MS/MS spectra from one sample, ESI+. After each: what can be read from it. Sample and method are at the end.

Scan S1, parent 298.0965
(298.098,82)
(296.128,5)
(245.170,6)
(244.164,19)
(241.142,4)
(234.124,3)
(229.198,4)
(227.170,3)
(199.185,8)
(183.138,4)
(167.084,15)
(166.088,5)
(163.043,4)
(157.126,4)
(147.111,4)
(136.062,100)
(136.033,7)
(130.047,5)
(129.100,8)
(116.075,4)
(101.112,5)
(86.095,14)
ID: Tentatively 5'-methylthioadenosine, CSCC1OC(n2cnc3c(N)ncnc32)C(O)C1O (C11H15N5O3S, [M+H]+). A better scan would help confirm this. Estimated probability 0.53. RT = 99 s.
Peak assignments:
298.098: C11H16N5O3S+ (precursor)
136.062: C5H6N5+
86.095: C5H12N+
Chance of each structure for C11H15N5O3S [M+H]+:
5'-methylthioadenosine, CSCC1OC(n2cnc3c(N)ncnc32)C(O)C1O: 0.53
CSC1C(O)C(CO)OC1n1cnc2c(N)ncnc21: 0.06
CC1(n2cnc3c(N)ncnc32)OC(CO)C(O)C1S: 0.03
not listed: 0.38

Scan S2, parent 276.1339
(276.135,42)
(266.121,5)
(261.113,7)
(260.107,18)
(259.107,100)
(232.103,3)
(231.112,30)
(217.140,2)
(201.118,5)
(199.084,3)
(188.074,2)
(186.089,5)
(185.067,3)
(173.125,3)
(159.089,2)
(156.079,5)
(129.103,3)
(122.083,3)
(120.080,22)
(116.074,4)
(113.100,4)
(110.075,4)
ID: [M+H]+ of C14H17N3O3; a weak lead is Cyclo(S-Phe-S-Gln), NC(=O)CCC1NC(=O)C(Cc2ccccc2)NC1=O or something close to it. Likely class: Carboxylic acids and derivatives. Estimated probability 0.62. RT = 103 s.
Peak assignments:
276.135: C14H18N3O3+ (precursor)
259.107: C14H15N2O3+ loss of NH3
231.112: C13H15N2O2+ loss of CH3NO
156.079: C11H10N+
120.080: C8H10N+
Chance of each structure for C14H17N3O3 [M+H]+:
Cyclo(S-Phe-S-Gln), NC(=O)CCC1NC(=O)C(Cc2ccccc2)NC1=O: 0.62
not listed: 0.38

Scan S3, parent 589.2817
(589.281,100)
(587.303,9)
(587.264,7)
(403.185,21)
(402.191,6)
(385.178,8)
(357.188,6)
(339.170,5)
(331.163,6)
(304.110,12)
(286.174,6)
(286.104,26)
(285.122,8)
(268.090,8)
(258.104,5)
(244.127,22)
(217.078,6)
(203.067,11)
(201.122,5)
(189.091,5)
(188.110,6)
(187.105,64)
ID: Tentative composition C24H41N6O11+. Estimated probability 0.75. RT = 99 s.
Peak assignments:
589.281: C24H41N6O11+ (precursor)
201.122: C9H17N2O3+
189.091: C12H13O2+

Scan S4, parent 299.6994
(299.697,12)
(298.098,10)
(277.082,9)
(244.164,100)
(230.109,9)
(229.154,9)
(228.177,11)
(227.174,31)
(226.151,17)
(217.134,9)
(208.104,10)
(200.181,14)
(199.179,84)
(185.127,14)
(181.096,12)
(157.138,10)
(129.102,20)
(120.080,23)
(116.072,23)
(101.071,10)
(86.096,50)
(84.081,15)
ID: Low-mass fragments fit 86.096 C5H12N+, 84.081 C5H10N+. RT = 103 s

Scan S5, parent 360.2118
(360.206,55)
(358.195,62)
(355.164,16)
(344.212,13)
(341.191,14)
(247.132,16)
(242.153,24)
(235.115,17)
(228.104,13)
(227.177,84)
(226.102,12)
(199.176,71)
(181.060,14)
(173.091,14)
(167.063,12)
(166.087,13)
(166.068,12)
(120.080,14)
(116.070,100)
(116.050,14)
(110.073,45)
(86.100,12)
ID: Low-mass fragments fit 116.070 C5H10NO2+. RT = 98 s

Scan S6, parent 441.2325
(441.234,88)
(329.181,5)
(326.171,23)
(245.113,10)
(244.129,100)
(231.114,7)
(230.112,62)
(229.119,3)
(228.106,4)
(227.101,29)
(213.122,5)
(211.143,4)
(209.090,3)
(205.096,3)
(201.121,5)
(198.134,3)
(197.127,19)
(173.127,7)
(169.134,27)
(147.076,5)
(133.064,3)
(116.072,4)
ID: Ion C20H33N4O7+, likely [M+H]+ of C20H32N4O7; structure open. Estimated probability 0.81. RT = 97 s.
Peak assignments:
441.234: C20H33N4O7+ (precursor)
329.181: C14H25N4O5+
326.171: C15H24N3O5+
245.113: C10H17N2O5+
244.129: C10H18N3O4+
230.112: C9H16N3O4+
227.101: C10H15N2O4+
213.122: C10H17N2O3+
201.121: C9H17N2O3+
197.127: C10H17N2O2+
173.127: C8H17N2O2+
169.134: C9H17N2O+
147.076: C5H11N2O3+
Chance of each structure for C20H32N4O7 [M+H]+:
CC(C)C(NC(=O)C1CCCN1)C(=O)NC(CCC(=O)O)C(=O)N1CCCC1C(=O)O (in silico): 0.11
not listed: 0.89

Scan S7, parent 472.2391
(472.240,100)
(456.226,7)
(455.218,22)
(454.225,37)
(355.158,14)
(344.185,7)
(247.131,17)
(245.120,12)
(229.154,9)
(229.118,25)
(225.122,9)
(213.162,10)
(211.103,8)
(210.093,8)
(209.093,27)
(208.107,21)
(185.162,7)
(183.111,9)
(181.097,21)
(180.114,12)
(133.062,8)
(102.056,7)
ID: Ion C20H34N5O8+, likely [M+H]+ of C20H33N5O8; structure open. Estimated probability 0.76. RT = 99 s.
Peak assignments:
472.240: C20H34N5O8+ (precursor)
455.218: C20H31N4O8+ loss of NH3
454.225: C20H32N5O7+ loss of H2O
355.158: C15H23N4O6+
229.154: C11H21N2O3+
229.118: C10H17N2O4+
211.103: C5H15N4O5+
209.093: C10H13N2O3+
208.107: C10H14N3O2+
181.097: C9H13N2O2+
180.114: C9H14N3O+
133.062: C4H9N2O3+
102.056: C4H8NO2+

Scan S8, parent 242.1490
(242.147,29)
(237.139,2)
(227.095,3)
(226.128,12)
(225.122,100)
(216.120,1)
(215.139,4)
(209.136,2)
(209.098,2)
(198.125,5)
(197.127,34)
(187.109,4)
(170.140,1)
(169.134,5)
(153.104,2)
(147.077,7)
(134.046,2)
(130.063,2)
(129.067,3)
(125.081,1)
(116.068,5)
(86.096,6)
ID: [M+H]+ of C11H19N3O3; a weak lead is CC(C)CC1NC(=O)C(CCC(N)=O)NC1=O or something close to it. Likely class: Carboxylic acids and derivatives. Estimated probability 0.69. RT = 98 s.
Peak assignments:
242.147: C11H20N3O3+ (precursor)
225.122: C11H17N2O3+ loss of NH3
197.127: C10H17N2O2+ loss of CH3NO
169.134: C9H17N2O+ loss of C2H3NO2
147.077: C5H11N2O3+ loss of C6H9N
86.096: C5H12N+
Chance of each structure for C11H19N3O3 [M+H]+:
CC(C)CC1NC(=O)C(CCC(N)=O)NC1=O: 0.69
not listed: 0.31

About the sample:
Source: Staphylococcus epidermidis
Instrument: maXis
Study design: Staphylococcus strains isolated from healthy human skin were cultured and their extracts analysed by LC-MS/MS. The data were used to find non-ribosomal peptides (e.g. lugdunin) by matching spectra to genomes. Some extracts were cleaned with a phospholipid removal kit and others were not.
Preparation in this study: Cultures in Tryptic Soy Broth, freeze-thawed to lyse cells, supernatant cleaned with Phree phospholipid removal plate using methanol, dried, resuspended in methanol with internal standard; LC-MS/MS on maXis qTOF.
Material: bacterial culture supernatant extract
Extract: methanol
Medium: Tryptic Soy Broth
Setting: healthy human skin isolate
Dataset: Staphylococcus healthy skin isolates
